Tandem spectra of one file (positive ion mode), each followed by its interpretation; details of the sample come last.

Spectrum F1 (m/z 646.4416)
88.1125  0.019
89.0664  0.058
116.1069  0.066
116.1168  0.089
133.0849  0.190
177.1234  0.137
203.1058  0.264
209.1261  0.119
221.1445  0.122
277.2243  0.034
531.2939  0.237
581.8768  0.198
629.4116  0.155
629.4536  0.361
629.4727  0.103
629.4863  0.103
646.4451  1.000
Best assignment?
Low-mass fragments fit 116.1069 C6H14NO+, 88.1125 C5H14N+. It comes off at 167 s.

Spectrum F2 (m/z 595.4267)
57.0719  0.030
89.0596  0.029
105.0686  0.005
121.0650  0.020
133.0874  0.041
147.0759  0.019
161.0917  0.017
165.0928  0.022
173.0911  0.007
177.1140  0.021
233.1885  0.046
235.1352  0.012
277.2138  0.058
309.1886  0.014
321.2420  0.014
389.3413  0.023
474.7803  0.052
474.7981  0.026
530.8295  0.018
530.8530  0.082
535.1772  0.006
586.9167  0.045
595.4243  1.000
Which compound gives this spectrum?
Low-mass fragments fit 173.0911 C7H13N2O3+, 161.0917 C6H13N2O3+, 147.0759 C5H11N2O3+, 121.0650 C8H9O+, 89.0596 C4H9O2+. It comes off at 166 s.

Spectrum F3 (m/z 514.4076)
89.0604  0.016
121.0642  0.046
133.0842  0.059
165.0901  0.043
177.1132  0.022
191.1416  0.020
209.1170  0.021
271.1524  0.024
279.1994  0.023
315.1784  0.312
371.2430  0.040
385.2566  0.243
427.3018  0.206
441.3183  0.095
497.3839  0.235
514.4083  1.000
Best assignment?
C29H56NO6+; most likely C29H52O6 as [M+NH4]+. No structure assigned. Class: Benzene and substituted derivatives. (p = 0.87). It comes off at 161 s.

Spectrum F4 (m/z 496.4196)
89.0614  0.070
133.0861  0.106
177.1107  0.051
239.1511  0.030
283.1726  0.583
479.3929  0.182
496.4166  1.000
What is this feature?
Precursor loses NH3 to 479.3929. Ion formula probably C26H58NO7+. This spectrum alone may not be enough to confirm it. It comes off at 143 s.

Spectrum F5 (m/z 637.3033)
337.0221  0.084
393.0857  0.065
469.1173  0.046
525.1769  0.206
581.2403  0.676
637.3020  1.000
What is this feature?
Precursor loses C4H8 to 581.2403. Ion formula probably C33H51O8P2+. This ion alone may not settle the call. (p = 0.76). It comes off at 162 s.

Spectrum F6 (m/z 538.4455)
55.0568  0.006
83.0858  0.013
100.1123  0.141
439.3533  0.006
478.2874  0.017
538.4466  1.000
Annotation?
Low-mass fragments fit 100.1123 C6H14N+, 83.0858 C6H11+. Tentative formulas, best first: C32H60NO5+ 0.59. It comes off at 144 s.

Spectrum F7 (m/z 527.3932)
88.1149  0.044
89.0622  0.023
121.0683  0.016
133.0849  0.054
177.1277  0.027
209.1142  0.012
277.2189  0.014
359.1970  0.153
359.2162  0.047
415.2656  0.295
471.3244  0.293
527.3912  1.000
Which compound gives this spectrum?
Ion formula probably C30H55O7+. This ion alone may not settle the call. It comes off at 138 s.

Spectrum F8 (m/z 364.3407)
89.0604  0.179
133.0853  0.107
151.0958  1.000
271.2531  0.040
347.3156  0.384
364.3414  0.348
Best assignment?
Tentatively 2-[2-(2-tetradecoxyethoxy)ethoxy]ethanol, CCCCCCCCCCCCCCOCCOCCOCCO or a related isomer (C20H42O4, [M+NH4]+). Class: Organooxygen compounds. (p = 0.58). It comes off at 161 s.
Ranked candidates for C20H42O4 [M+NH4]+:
  2-[2-(2-tetradecoxyethoxy)ethoxy]ethanol, CCCCCCCCCCCCCCOCCOCCOCCO 0.58
  not listed 0.42

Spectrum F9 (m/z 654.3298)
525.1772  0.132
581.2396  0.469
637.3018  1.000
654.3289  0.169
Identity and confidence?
Precursor loses NH3 to 637.3018. Tentatively CC(C)(C)c1ccc(OP2(=O)OCC3(CO2)COP(=O)(Oc2ccc(C(C)(C)C)cc2C(C)(C)C)OC3)c(C(C)(C)C)c1 (C33H50O8P2, [M+NH4]+). (p = 0.63). It comes off at 162 s.
Ranked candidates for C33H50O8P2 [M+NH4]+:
  CC(C)(C)c1ccc(OP2(=O)OCC3(CO2)COP(=O)(Oc2ccc(C(C)(C)C)cc2C(C)(C)C)OC3)c(C(C)(C)C)c1 0.63
  not listed 0.37

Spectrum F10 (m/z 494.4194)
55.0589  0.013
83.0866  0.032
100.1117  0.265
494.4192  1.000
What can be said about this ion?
Low-mass fragments fit 100.1117 C6H14N+. Tentative formulas, best first: C30H56NO4+ 0.36. It comes off at 151 s.

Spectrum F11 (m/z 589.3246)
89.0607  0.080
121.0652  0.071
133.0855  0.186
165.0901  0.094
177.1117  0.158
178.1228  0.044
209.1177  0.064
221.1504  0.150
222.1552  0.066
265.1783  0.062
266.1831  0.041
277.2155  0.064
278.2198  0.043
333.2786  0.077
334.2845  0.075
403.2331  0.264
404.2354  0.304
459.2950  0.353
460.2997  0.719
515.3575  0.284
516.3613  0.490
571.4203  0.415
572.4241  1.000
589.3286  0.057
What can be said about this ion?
Ion formula probably C35H45N2O6+. This ion alone may not settle the call. It comes off at 133 s.

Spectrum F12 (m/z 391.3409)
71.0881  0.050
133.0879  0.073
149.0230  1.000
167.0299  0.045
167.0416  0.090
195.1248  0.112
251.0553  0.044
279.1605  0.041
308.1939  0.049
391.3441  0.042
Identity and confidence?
The ion is C22H47O5+. This ion alone may not settle the call. It comes off at 153 s.

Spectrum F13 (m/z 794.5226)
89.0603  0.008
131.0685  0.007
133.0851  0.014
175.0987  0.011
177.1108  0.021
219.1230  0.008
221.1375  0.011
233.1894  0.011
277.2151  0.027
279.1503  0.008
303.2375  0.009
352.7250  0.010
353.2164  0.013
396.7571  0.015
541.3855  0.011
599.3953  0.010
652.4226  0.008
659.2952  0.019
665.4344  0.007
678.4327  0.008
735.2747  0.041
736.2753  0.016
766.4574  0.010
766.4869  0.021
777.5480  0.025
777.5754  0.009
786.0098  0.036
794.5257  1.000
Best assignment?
Low-mass fragments fit 89.0603 C4H9O2+. It comes off at 155 s.

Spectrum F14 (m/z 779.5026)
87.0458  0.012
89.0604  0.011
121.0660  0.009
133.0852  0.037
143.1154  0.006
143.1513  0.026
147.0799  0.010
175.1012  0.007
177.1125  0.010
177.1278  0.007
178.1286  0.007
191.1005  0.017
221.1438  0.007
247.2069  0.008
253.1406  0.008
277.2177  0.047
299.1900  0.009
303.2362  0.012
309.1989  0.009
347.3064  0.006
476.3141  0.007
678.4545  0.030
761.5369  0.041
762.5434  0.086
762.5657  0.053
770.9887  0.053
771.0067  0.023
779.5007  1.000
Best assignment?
Low-mass fragments fit 89.0604 C4H9O2+. It comes off at 147 s.

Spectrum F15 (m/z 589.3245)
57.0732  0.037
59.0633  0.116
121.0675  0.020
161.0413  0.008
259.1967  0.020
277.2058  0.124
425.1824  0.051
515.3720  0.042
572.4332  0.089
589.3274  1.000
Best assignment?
Ion formula probably C35H45N2O6+. This ion alone may not settle the call. It comes off at 159 s.

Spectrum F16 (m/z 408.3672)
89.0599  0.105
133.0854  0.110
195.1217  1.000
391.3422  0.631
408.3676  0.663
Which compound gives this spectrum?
Tentatively 2-[2-[2-(2-tetradecoxyethoxy)ethoxy]ethoxy]ethanol, CCCCCCCCCCCCCCOCCOCCOCCOCCO or a related isomer (C22H46O5, [M+NH4]+). (p = 0.51). It comes off at 153 s.
Ranked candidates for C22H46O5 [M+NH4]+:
  2-[2-[2-(2-tetradecoxyethoxy)ethoxy]ethoxy]ethanol, CCCCCCCCCCCCCCOCCOCCOCCOCCO 0.51
  not listed 0.49

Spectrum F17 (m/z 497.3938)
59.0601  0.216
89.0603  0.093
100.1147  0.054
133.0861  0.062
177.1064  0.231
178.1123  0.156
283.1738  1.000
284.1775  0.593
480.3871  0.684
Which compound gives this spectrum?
Ion formula probably C28H53N2O5+. This ion alone may not settle the call. It comes off at 151 s.

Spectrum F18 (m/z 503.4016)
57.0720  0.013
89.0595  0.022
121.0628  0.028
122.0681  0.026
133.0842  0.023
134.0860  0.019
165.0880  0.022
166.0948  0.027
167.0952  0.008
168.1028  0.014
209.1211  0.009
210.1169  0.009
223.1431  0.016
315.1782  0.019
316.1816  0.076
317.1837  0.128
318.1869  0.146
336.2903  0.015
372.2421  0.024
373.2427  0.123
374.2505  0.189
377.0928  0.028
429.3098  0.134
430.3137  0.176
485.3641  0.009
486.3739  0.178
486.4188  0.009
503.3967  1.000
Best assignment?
Precursor loses NH3 to 486.3739. Low-mass fragments fit 89.0595 C4H9O2+. It comes off at 143 s.

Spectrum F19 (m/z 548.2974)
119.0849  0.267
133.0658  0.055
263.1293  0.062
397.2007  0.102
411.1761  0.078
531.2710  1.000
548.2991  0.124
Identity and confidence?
Precursor loses NH3 to 531.2710. C33H42NO6+; most likely C33H38O6 as [M+NH4]+. No structure assigned. (p = 0.90). It comes off at 159 s.

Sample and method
Organism: Rattus norvegicus
Method: positive mode
Treatment: rest (no exercise)
Material: isolated skeletal muscle mitochondria (gastrocnemius)
Strain: high capacity runner (HCR)
Dataset: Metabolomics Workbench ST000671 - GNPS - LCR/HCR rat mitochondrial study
Keywords: Metabolomics Workbench, ST000671, MS analysis
